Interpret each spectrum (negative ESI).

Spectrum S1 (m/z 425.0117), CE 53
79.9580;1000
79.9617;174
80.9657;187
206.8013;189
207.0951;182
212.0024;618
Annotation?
Ion formula probably C16H13N2O8S2-. Retention time: 268 s.

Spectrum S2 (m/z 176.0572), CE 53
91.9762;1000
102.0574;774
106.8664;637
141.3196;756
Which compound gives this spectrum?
Ion formula probably C7H6N5O-. This scan alone may not settle the call. Much of the strong signal is not assigned to this ion. Retention time: 266 s.

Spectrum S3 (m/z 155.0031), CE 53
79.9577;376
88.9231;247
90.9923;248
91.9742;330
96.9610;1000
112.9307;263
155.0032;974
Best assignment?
Likely inorganic or metal-containing ion. Retention time: 262 s.

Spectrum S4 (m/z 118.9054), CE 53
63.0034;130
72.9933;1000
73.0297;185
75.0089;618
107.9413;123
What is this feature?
No formula scored well. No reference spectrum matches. The spectrum may be mixed. Retention time: 246 s.

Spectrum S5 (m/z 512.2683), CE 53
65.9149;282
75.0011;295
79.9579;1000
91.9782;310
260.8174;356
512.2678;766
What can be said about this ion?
Ion formula probably C26H42NO7S-. This scan alone may not settle the call. Retention time: 259 s.

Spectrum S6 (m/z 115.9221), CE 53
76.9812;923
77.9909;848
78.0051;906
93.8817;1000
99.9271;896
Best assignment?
Likely inorganic or metal-containing ion. Retention time: 246 s.

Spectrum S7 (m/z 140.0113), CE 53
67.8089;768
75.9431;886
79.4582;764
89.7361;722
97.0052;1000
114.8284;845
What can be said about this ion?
Neutral losses: HNCO to 97.0052. Ion formula probably C2H7NO4P-. This scan alone may not settle the call. Much of the strong signal is not assigned to this ion. Retention time: 266 s.

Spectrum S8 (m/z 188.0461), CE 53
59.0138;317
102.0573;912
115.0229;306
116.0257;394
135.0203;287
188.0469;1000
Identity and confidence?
Ion formula probably C8H11O3S-. The selected precursor is its M+1 isotope peak. The spectrum may be mixed. Retention time: 240 s.

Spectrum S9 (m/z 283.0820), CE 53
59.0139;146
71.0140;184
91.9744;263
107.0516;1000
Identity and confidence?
Neutral losses: C6H8O6 to 107.0516. The ion is C13H15O7-. Retention time: 246 s.

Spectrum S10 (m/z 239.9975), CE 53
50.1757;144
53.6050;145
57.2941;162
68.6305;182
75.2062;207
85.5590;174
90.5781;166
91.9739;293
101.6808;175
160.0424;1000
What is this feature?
Neutral losses: SO3 to 160.0424. Ion formula probably C9H6NO5S-. This scan alone may not settle the call. Much of the strong signal is not assigned to this ion. Retention time: 262 s.

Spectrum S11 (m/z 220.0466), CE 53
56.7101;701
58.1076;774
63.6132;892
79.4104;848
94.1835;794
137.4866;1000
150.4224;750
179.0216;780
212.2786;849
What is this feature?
Ion formula probably C7H10NO7-. This scan alone may not settle the call. Much of the strong signal is not assigned to this ion. Retention time: 246 s.

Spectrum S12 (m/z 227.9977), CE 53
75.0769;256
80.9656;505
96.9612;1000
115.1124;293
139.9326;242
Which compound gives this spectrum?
Likely inorganic or metal-containing ion. Retention time: 262 s.

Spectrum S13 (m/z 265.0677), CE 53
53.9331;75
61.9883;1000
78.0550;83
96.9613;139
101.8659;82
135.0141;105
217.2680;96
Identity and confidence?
Neutral losses: C8H13NO5 to 61.9883. Ion formula probably C8H13N2O8-. This scan alone may not settle the call. Retention time: 236 s.

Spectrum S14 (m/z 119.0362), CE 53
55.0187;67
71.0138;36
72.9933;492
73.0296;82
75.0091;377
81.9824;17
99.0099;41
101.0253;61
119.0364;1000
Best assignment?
Neutral losses: H2O to 101.0253. No formula scored well. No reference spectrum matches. Retention time: 265 s.

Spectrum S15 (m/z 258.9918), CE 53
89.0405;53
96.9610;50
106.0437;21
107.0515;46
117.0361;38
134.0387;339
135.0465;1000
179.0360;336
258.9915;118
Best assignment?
Neutral losses: SO3 to 179.0360. No formula scored well. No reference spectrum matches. Retention time: 262 s.

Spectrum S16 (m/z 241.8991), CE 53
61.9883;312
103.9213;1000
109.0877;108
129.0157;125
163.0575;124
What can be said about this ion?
Likely inorganic or metal-containing ion. This scan alone may not settle the call. Retention time: 242 s.

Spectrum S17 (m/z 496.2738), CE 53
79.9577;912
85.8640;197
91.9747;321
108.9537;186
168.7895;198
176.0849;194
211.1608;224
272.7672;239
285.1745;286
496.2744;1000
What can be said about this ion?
Ion formula probably C26H42NO6S-. This scan alone may not settle the call. Retention time: 262 s.

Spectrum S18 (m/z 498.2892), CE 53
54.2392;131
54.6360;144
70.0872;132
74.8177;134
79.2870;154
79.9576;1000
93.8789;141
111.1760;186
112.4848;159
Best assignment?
The ion is C26H44NO6S-. Much of the strong signal is not assigned to this ion. Retention time: 240 s.

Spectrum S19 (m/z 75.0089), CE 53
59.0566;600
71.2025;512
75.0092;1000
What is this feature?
The ion is C2H3O3-. May be an in-source fragment. Much of the strong signal is not assigned to this ion. Retention time: 249 s.

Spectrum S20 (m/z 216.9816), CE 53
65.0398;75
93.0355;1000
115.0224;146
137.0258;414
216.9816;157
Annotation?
Neutral losses: SO3 to 137.0258. Ion formula probably C7H5O6S-. Retention time: 268 s.
Possible structures for C7H6O6S [M-H]- (probability): 4-Hydroxybenzoic acid sulfate, O=C(O)c1ccc(OS(=O)(=O)O)cc1 0.11; 3-Hydroxybenzoic acid sulfate, O=C(O)c1cccc(OS(=O)(=O)O)c1 0.10; none of these 0.79

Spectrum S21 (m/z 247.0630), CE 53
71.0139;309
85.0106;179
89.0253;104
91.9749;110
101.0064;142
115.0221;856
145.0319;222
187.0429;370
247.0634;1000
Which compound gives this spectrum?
Neutral losses: C2H4O2 to 187.0429, C5H8O4 to 115.0221, C6H10O4 to 101.0064, C6H10O5 to 85.0106. No formula scored well. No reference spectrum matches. Retention time: 245 s.

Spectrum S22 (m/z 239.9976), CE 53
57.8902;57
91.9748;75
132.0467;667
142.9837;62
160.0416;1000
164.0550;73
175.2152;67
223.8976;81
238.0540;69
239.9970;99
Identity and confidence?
Neutral losses: SO3 to 160.0416. Ion formula probably C9H6NO5S-. Retention time: 236 s.

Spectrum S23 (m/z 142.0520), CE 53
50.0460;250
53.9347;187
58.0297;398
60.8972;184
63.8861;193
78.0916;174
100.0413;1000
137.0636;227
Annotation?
Neutral losses: C2H2O to 100.0413. No formula scored well. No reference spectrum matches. Retention time: 255 s.

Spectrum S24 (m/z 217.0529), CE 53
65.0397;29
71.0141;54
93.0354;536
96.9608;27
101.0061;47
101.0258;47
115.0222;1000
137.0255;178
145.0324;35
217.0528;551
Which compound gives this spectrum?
Ranked ion formulas (unconfirmed): C9H13O4S-, score 0.31. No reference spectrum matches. Retention time: 252 s.

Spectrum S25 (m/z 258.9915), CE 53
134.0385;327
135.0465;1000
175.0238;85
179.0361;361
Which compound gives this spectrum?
Neutral losses: SO3 to 179.0361. Ion formula probably C9H7O7S-. This spectrum alone may not be enough to confirm it. Retention time: 239 s.
Possible structures for C9H8O7S [M-H]- (probability): caffeic acid 3-sulfate, O=C(O)C=Cc1ccc(O)c(OS(=O)(=O)O)c1 0.08; Caffeic acid 4-O-sulfate, O=C(O)C=Cc1ccc(OS(=O)(=O)O)c(O)c1 0.07; none of these 0.85

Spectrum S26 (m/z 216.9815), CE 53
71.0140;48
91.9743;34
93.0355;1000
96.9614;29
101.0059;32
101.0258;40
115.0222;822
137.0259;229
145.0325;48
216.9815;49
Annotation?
Ion formula probably C7H5O6S-. The spectrum may be mixed. Retention time: 245 s.

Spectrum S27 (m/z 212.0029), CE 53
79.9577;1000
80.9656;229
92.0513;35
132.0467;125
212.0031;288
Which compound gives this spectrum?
Likely inorganic or metal-containing ion. Retention time: 268 s.

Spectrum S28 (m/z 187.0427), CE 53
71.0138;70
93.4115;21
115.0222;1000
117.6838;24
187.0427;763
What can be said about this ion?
C8H11O3S-; most likely C8H12O3S as [M-H]-. No structure assigned. This scan alone may not settle the call. Retention time: 248 s.

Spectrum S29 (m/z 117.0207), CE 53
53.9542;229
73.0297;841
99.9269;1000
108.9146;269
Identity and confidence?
Likely inorganic or metal-containing ion. Retention time: 252 s.

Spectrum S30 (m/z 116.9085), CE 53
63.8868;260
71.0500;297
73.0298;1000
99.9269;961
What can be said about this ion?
Likely inorganic or metal-containing ion. This scan alone may not settle the call. The spectrum may be mixed. Retention time: 249 s.

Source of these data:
Organism: Rattus norvegicus
Mass spectrometer: Thermo Q Exactive Orbitrap
Preparation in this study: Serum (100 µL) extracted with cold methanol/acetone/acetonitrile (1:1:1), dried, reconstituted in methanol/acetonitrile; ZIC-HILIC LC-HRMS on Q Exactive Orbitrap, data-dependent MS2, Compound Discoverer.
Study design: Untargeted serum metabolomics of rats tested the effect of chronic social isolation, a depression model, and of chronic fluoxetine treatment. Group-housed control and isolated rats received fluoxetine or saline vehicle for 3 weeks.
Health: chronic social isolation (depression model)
Treatment: vehicle (saline)
Time: 3 weeks treatment
Material: serum
Data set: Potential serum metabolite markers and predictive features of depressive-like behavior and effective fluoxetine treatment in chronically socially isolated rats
